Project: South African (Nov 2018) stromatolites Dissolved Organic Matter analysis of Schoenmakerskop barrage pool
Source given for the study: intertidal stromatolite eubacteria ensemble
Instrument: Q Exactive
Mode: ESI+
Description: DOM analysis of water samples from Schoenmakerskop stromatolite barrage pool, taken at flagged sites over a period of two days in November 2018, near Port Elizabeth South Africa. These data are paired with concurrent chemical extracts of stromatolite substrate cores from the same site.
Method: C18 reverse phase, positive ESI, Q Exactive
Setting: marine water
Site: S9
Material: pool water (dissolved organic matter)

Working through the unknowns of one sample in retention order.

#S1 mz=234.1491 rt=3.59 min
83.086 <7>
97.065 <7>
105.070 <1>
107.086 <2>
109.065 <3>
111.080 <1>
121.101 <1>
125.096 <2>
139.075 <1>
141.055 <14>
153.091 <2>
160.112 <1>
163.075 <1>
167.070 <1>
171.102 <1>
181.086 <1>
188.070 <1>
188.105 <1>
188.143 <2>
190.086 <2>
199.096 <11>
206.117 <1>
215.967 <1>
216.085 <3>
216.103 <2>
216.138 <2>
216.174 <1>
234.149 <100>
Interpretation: Best ion formula, uncertain: C14H20NO2+.

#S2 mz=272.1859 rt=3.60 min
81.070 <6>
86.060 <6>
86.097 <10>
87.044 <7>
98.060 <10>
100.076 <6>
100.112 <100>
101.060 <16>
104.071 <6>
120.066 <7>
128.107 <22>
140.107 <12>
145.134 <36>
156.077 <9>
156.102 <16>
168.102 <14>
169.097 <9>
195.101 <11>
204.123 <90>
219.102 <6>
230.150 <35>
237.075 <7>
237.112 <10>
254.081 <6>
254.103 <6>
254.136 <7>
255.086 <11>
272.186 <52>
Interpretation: Best ion formula, uncertain: C14H26NO4+. Estimated probability 0.82.
Peak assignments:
81.070 = C6H9+
86.060 = C4H8NO+
86.097 = C5H12N+
87.044 = C4H7O2+
98.060 = C5H8NO+
100.076 = C5H10NO+
100.112 = C6H14N+
101.060 = C5H9O2+
104.071 = C4H10NO2+
120.066 = C4H10NO3+
128.107 = C7H14NO+
140.107 = C8H14NO+
156.102 = C8H14NO2+
168.102 = C9H14NO2+
195.101 = C11H15O3+ (loss of C3H11NO)
204.123 = C9H18NO4+ (loss of C5H8)
272.186 = C14H26NO4+ (precursor)

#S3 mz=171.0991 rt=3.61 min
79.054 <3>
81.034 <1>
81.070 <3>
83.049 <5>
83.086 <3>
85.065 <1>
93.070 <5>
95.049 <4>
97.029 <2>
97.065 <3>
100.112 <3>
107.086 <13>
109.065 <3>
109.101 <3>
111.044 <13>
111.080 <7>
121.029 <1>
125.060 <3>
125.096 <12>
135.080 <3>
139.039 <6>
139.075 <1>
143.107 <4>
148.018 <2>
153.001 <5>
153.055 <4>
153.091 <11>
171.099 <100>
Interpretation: Composition C7H16NaO3+; not identified further. Another ion of the same compound would help confirm this.

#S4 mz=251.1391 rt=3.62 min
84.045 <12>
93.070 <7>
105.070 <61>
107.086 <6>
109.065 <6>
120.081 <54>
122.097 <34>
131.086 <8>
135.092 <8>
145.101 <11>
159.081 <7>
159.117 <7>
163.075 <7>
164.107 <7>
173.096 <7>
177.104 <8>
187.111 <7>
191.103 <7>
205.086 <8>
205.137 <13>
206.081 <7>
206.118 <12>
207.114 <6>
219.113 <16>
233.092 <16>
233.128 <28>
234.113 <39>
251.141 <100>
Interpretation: Composition C13H19N2O3+; not identified further. This scan alone may not settle the call. Estimated probability 0.96.
Peak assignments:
84.045 = C4H6NO+
93.070 = C7H9+
105.070 = C8H9+
107.086 = C8H11+
109.065 = C7H9O+
120.081 = C8H10N+
122.097 = C8H12N+
131.086 = C10H11+
135.092 = C8H11N2+
145.101 = C11H13+
159.081 = C11H11O+ (loss of C2H8N2O2)
159.117 = C12H15+ (loss of CH4N2O3)
163.075 = C10H11O2+ (loss of C3H8N2O)
164.107 = C10H14NO+ (loss of C3H5NO2)
173.096 = C12H13O+ (loss of CH6N2O2)
205.086 = C12H13O3+ (loss of CH6N2)
206.081 = C11H12NO3+ (loss of C2H7N)
206.118 = C12H16NO2+ (loss of CH3NO)
219.113 = C12H15N2O2+ (loss of CH4O)
233.128 = C13H17N2O2+ (loss of H2O)
234.113 = C13H16NO3+ (loss of NH3)
251.141 = C13H19N2O3+ (precursor)

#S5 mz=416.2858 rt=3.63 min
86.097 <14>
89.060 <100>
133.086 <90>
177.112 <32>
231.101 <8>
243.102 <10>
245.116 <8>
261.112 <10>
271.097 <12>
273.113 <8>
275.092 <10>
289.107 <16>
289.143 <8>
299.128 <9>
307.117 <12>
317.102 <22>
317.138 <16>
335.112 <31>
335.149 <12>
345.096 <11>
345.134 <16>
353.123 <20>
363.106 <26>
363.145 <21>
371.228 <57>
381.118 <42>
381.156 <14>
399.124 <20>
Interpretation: Ion C18H42NO9+, likely [M+NH4]+ of C18H38O9; structure open.

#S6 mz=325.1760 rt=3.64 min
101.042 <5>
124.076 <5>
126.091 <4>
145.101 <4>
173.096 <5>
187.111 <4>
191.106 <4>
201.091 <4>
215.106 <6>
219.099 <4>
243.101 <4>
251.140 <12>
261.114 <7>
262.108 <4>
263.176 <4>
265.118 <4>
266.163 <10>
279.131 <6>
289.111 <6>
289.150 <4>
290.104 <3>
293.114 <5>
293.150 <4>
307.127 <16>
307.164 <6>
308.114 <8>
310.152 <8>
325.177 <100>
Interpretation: Reads as metal adduct ion. Estimated probability 0.64.

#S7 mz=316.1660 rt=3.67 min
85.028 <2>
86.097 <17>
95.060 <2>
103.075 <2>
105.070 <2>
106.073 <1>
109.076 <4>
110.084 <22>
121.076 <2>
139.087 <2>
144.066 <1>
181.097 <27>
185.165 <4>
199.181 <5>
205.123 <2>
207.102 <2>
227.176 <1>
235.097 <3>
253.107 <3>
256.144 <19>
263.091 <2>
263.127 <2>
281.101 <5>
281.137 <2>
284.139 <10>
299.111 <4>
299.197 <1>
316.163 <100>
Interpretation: Mass differences fit CH4O to 284.139, C2H4O2 to 256.144. Tentative formulas, best first: C17H22N3O3+ 0.72. Top candidate: [M+H]+ of C17H21N3O3. Under C17H22N3O3+: peaks explained: 284.139 C16H18N3O2+, 256.144 C15H18N3O+, 207.102 C12H15O3+, 205.123 C13H17O2+, 181.097 C9H13N2O2+, 144.066 C6H10NO3+, 139.087 C7H11N2O+, 121.076 C7H9N2+, 109.076 C6H9N2+, 105.070 C8H9+, 103.075 C5H11O2+, 95.060 C5H7N2+, 86.097 C5H12N+, 85.028 C4H5O2+.

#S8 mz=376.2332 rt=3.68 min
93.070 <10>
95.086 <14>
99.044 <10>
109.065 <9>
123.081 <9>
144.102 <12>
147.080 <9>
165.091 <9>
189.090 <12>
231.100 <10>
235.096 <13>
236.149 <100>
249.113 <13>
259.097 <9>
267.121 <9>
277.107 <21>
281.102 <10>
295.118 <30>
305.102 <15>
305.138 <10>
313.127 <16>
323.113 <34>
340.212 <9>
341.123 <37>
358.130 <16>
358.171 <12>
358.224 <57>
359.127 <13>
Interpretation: Best ion formula, uncertain: C18H34NO7+. This scan alone may not settle the call.

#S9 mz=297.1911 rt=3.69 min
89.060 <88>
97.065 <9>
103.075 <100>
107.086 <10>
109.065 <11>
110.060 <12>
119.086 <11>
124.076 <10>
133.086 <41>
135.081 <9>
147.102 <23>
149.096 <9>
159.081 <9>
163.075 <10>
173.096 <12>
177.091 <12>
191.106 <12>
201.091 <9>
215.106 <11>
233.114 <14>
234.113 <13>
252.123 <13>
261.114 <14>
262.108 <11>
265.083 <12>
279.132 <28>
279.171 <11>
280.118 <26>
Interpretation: Fragments with one fitting formula: 147.102 C7H15O3+, 133.086 C6H13O3+, 124.076 C7H10NO+, 110.060 C6H8NO+, 103.075 C5H11O2+, 97.065 C6H9O+, 89.060 C4H9O2+. Possible markers: 133.086 (polyethylene glycol unit), 89.060 (polyethylene glycol unit). Tentative formulas, best first: C13H29O7+ 0.24.

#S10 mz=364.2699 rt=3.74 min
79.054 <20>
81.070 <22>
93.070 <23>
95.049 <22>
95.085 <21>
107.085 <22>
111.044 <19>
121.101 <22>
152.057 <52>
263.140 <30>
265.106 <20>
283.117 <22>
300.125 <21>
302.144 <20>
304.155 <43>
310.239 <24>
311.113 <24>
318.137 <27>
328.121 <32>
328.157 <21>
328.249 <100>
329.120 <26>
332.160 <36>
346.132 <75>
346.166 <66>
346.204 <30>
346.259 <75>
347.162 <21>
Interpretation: Best ion formula, uncertain: C18H38NO6+.

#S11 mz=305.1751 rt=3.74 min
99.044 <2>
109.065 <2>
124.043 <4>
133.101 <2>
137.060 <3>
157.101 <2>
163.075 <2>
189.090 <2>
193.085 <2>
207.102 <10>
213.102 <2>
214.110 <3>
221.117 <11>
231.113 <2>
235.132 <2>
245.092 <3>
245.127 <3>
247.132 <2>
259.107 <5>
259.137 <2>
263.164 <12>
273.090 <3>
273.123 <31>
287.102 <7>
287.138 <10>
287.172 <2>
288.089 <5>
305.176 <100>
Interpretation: Best ion formula, uncertain: C18H25O4+. The call may need more than this one scan.

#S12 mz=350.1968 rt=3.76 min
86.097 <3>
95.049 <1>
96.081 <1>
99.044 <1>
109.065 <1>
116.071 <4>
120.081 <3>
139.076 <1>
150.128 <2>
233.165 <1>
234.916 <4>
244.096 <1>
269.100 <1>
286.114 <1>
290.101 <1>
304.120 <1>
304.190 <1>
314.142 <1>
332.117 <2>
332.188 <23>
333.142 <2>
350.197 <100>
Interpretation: Best ion formula, uncertain: C19H28NO5+. This scan alone may not settle the call.

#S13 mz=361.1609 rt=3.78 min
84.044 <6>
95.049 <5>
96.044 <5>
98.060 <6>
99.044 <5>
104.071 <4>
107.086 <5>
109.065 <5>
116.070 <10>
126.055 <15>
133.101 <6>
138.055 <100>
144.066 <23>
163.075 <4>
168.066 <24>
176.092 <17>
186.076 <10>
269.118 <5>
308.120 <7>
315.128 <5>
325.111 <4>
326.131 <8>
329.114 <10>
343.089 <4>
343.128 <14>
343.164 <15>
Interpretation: Fragments with one fitting formula: 168.066 C8H10NO3+, 144.066 C6H10NO3+, 138.055 C7H8NO2+, 133.101 C10H13+, 126.055 C6H8NO2+, 116.070 C5H10NO2+, 107.086 C8H11+, 98.060 C5H8NO+, 96.044 C5H6NO+, 95.049 C6H7O+, 84.044 C4H6NO+. Tentative formulas, best first: C15H25N2O8+ 0.44. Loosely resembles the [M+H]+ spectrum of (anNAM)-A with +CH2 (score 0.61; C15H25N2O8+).

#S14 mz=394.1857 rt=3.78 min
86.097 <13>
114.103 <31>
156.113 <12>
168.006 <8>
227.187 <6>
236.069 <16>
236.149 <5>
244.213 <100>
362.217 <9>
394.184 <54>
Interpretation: Fragments with one fitting formula: 156.113 C7H14N3O+, 114.103 C5H12N3+, 86.097 C5H12N+. Tentative formulas, best first: C15H29ClN5O5+ 0.11.

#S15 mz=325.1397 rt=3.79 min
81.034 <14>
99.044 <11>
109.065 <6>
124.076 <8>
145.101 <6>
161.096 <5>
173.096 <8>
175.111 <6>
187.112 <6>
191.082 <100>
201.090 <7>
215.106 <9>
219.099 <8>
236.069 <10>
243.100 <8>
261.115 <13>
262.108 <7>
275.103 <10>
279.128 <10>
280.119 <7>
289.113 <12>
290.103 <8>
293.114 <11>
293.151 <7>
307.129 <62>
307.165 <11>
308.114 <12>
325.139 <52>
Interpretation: Likely Quinoxalinedione + 2Methyl +, Cc1cc2[nH]c(=O)c(=O)n(CC(O)C(O)C(O)CO)c2cc1C or a close isomer (C15H20N2O6, [M+H]+). Estimated probability 0.77.
Peak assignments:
81.034 = C5H5O+
99.044 = C5H7O2+
109.065 = C7H9O+
124.076 = C7H10NO+
145.101 = C11H13+
161.096 = C11H13O+
173.096 = C12H13O+
187.112 = C13H15O+
191.082 = C10H11N2O2+
201.090 = C13H13O2+
215.106 = C14H15O2+
262.108 = C14H16NO4+ (loss of CH5NO2)
275.103 = C14H15N2O4+ (loss of CH6O2)
280.119 = C14H18NO5+ (loss of CH3NO)
293.114 = C14H17N2O5+ (loss of CH4O)
307.129 = C15H19N2O5+ (loss of H2O)
325.139 = C15H21N2O6+ (precursor)
Ranked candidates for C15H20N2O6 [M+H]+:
Quinoxalinedione + 2Methyl +, Cc1cc2[nH]c(=O)c(=O)n(CC(O)C(O)C(O)CO)c2cc1C: 0.27
none of these: 0.73
